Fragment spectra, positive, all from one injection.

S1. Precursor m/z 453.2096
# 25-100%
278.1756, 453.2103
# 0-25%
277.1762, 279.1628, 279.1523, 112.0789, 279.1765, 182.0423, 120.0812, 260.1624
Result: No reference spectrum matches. No formula scored well. Losses from the precursor: C6H8O6 to 277.1762. By mass alone: 120.0812 C8H10N+. RT 3.3 min. CE 15.

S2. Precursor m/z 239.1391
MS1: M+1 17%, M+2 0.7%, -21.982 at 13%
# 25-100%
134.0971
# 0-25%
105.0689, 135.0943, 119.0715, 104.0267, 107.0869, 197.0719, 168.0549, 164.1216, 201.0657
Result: Tentative composition C12H19N2O3+. A better scan would help confirm this. Estimated probability 0.80. RT 3.4 min. CE 15.
Peak formulas, by exact mass: 134.0971 C9H12N+ | 119.0715 C5H11O3+ | 105.0689 C8H9+

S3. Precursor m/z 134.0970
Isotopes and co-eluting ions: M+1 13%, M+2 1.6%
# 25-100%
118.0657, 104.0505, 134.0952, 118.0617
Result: C9H12N+; most likely C9H11N as [M+H]+. No structure assigned. Estimated probability 0.72. RT 3.4 min. CE 15.
Peak formulas, by exact mass: 134.0952 C9H12N+ (precursor) | 118.0657 C8H8N+ | 104.0505 C7H6N+
Candidates for C9H11N [M+H]+, with the chance of each: 2,4,6-trimethyl-1-azacyclohepta-2,4,6,7-tetraene, CC1=C=NC(C)=CC(C)=C1: 21% | 5-Isopropenyl-2-methylpyridine, C=C(C)c1ccc(C)nc1: 8% | (2-propylcyclopenta-2,4-dien-1-ylidene)methanimine, CCCC1=CC=CC1=C=N: 6% | something else: 65%

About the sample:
MS platform: Waters SYNAPT G2-S
